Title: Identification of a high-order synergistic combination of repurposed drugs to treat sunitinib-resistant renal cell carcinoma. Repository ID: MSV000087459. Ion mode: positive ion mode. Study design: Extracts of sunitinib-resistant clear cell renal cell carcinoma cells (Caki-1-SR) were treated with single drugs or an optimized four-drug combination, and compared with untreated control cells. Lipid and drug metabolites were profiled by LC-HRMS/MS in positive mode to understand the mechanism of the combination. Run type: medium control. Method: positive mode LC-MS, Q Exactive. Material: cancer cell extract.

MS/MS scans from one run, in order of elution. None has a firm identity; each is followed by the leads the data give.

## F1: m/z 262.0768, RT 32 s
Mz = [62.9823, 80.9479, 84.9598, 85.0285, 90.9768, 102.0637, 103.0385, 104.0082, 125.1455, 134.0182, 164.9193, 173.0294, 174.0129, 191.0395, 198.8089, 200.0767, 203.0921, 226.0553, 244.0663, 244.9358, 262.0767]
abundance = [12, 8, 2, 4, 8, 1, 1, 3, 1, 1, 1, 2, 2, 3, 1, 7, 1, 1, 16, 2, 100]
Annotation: Losses from the precursor: H2O to 244.0663. No formula scored well. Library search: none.

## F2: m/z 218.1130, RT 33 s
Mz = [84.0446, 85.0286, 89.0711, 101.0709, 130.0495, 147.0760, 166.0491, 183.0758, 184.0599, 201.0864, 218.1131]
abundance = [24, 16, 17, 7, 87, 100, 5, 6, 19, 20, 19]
assignment = ["C4H6NO+", "C4H5O2+", "C3H9N2O+", "C4H9N2O+", "C5H8NO3+ loss of C3H8N2O", "C5H11N2O3+ loss of C3H5NO", "", "C8H11N2O3+ loss of H2O + NH3", "", "C8H13N2O4+ loss of NH3", "C8H16N3O4+ precursor"]
Annotation: [M+H]+ of C8H15N3O4; a weak lead is Alanyl-l-glutamine, CC(N)C(=O)NC(CCC(N)=O)C(=O)O or something close to it. Likely class: Carboxylic acids and derivatives.
Ranked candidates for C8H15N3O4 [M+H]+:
  0.65 Alanyl-l-glutamine, CC(N)C(=O)NC(CCC(N)=O)C(=O)O
  0.35 none of these

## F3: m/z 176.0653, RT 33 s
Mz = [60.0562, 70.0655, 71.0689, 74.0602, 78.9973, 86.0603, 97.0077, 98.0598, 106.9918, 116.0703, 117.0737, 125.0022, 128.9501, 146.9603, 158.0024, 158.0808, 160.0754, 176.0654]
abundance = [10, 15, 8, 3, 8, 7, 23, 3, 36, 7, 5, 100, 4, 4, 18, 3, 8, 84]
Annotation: No formula scored well. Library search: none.

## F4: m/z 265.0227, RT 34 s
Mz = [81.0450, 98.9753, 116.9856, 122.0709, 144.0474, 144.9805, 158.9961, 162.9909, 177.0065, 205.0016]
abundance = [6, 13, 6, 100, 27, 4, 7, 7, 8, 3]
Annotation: Fragments with one fitting formula: 81.0450 C4H5N2+. No formula scored well. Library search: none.

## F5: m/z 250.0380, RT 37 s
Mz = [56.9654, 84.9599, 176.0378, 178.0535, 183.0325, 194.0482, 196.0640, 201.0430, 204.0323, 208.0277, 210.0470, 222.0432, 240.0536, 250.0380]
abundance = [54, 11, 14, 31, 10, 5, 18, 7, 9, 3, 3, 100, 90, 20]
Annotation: Probably not a sample metabolite as such: calcium adduct ion, CaC10H12NO4+.

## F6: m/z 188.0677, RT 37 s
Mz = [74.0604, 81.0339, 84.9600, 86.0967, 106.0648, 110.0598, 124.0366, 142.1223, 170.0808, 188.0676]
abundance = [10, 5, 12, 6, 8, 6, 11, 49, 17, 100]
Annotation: Composition C9H11NNaO2+; not identified further. Another ion of the same compound would help confirm this.

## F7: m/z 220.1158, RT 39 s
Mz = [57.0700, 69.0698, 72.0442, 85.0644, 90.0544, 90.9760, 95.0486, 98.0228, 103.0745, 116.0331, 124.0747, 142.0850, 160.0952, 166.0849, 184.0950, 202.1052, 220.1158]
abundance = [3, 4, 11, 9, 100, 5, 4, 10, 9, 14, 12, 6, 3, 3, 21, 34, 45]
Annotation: Losses from the precursor: H2O to 202.1052, 2 H2O to 184.0950. Fragments with one fitting formula: 90.0544 C3H8NO2+, 85.0644 C5H9O+, 72.0442 C3H6NO+. No formula scored well. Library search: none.

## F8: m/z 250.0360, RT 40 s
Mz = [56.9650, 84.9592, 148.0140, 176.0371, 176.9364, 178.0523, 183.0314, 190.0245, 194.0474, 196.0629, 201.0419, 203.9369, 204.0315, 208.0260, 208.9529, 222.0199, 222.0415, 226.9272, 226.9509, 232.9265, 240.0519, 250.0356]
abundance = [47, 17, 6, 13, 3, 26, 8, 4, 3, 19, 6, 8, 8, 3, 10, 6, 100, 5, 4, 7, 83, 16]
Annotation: Probably not a sample metabolite as such: calcium adduct ion, CaC10H12NO4+.

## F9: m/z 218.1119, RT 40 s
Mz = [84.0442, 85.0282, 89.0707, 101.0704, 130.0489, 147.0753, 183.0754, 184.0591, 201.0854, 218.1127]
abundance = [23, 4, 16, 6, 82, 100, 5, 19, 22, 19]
assignment = ["C4H6NO+", "", "C3H9N2O+", "C4H9N2O+", "C5H8NO3+ loss of C3H8N2O", "C5H11N2O3+ loss of C3H5NO", "C8H11N2O3+ loss of H2O + NH3", "", "", "C8H16N3O4+ precursor"]
Annotation: [M+H]+ of C8H15N3O4; a weak lead is Alanyl-l-glutamine, CC(N)C(=O)NC(CCC(N)=O)C(=O)O or something close to it. Likely class: Carboxylic acids and derivatives.
Ranked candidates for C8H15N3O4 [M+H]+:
  0.65 Alanyl-l-glutamine, CC(N)C(=O)NC(CCC(N)=O)C(=O)O
  0.35 none of these

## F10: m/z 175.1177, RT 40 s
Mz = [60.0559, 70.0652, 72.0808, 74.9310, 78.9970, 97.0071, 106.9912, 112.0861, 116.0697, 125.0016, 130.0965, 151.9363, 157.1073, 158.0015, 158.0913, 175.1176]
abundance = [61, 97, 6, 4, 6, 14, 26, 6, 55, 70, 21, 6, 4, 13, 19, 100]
assignment = ["", "C4H8N+", "C4H10N+", "", "", "", "", "C5H10N3+ loss of CH5NO2", "C5H10NO2+ loss of CH5N3", "", "C5H12N3O+ loss of CH3NO", "", "C6H13N4O+ loss of H2O", "", "C6H12N3O2+ loss of NH3", "C6H15N4O2+ precursor"]
Annotation: Tentatively Arginine, NC(N)=NCCCC(N)C(=O)O (C6H14N4O2, [M+H]+).
Ranked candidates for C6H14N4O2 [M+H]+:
  0.65 Arginine, NC(N)=NCCCC(N)C(=O)O
  0.35 none of these

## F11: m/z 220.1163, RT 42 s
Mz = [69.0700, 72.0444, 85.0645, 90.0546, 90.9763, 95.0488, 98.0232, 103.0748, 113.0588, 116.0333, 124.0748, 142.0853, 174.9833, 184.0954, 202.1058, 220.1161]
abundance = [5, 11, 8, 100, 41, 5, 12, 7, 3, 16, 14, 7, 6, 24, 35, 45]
assignment = ["C5H9+", "C3H6NO+", "C5H9O+", "C3H8NO2+", "", "C6H7O+", "C4H4NO2+", "C5H11O2+", "", "C4H6NO3+", "C7H10NO+ loss of C2H8O4", "C7H12NO2+ loss of C2H6O3", "", "", "", "C9H18NO5+ precursor"]
Annotation: Likely pantothenic acid, CC(C)(CO)C(O)C(=O)NCCC(=O)O (C9H17NO5, [M+H]+).
Ranked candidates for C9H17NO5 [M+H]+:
  0.84 pantothenic acid, CC(C)(CO)C(O)C(=O)NCCC(=O)O
  0.16 none of these

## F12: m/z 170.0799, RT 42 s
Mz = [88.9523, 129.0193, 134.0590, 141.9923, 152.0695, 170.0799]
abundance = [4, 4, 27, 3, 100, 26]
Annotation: Losses from the precursor: H2O to 152.0695, 2 H2O to 134.0590. No formula scored well. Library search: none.

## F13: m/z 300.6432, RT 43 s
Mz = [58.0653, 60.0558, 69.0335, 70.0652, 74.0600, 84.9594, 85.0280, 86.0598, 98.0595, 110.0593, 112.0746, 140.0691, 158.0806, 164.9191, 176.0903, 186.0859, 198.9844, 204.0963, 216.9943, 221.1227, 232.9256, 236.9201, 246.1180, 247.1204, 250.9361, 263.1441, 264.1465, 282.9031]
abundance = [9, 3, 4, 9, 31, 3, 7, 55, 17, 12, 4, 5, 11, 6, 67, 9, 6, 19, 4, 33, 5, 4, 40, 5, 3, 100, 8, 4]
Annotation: Fragments with one fitting formula: 98.0595 C5H8NO+, 86.0598 C4H8NO+, 85.0280 C4H5O2+, 74.0600 C3H8NO+, 70.0652 C4H8N+, 58.0653 C3H8N+. No formula scored well. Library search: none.

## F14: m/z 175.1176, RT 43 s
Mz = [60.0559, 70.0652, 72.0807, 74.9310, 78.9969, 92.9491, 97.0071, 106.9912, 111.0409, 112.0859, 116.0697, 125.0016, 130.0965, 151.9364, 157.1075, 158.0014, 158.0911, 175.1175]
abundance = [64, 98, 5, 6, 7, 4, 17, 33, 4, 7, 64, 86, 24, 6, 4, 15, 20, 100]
assignment = ["", "C4H8N+", "C4H10N+", "", "", "", "", "", "", "C5H10N3+ loss of CH5NO2", "C5H10NO2+ loss of CH5N3", "", "C5H12N3O+ loss of CH3NO", "", "C6H13N4O+ loss of H2O", "", "C6H12N3O2+ loss of NH3", "C6H15N4O2+ precursor"]
Annotation: Tentatively Arginine, NC(N)=NCCCC(N)C(=O)O (C6H14N4O2, [M+H]+).
Ranked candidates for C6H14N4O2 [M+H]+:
  0.65 Arginine, NC(N)=NCCCC(N)C(=O)O
  0.35 none of these

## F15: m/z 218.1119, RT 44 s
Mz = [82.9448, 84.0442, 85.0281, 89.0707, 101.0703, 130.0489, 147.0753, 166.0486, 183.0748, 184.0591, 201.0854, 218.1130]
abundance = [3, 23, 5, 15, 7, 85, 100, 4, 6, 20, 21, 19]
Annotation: Losses from the precursor: NH3 to 201.0854, C5H7NO3 to 89.0707. Fragments with one fitting formula: 101.0703 C4H9N2O+, 89.0707 C3H9N2O+, 84.0442 C4H6NO+. Often a marker: 84.0442 (glutamate or glutamine fragment); isomers are possible. No formula scored well. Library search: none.

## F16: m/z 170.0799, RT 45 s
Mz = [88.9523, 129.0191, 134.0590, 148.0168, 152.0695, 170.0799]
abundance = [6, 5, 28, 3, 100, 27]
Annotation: Losses from the precursor: H2O to 152.0695, 2 H2O to 134.0590. No formula scored well. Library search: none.

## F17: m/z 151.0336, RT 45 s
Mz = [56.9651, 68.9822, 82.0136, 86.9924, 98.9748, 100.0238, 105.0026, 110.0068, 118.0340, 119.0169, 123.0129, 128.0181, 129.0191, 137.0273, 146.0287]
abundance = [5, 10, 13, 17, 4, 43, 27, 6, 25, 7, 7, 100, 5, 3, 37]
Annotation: Probably not a sample metabolite as such: magnesium adduct ion, MgC5H7N2O2+.

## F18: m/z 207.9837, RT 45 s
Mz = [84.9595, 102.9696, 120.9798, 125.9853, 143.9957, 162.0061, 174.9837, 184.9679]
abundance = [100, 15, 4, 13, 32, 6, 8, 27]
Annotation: Reads as inorganic or metal-containing ion.

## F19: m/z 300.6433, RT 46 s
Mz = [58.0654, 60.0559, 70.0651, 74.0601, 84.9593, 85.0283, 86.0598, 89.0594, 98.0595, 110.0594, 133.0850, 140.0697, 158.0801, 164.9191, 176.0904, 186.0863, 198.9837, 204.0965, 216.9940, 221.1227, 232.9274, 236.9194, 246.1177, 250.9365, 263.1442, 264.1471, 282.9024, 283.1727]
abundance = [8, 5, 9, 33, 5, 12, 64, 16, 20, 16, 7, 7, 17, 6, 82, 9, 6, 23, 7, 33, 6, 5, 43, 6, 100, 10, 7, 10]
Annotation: Fragments with one fitting formula: 98.0595 C5H8NO+, 89.0594 C4H9O2+, 86.0598 C4H8NO+, 85.0283 C4H5O2+, 74.0601 C3H8NO+, 70.0651 C4H8N+, 58.0654 C3H8N+. Often a marker: 89.0594 (polyethylene glycol unit); isomers are possible. No formula scored well. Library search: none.
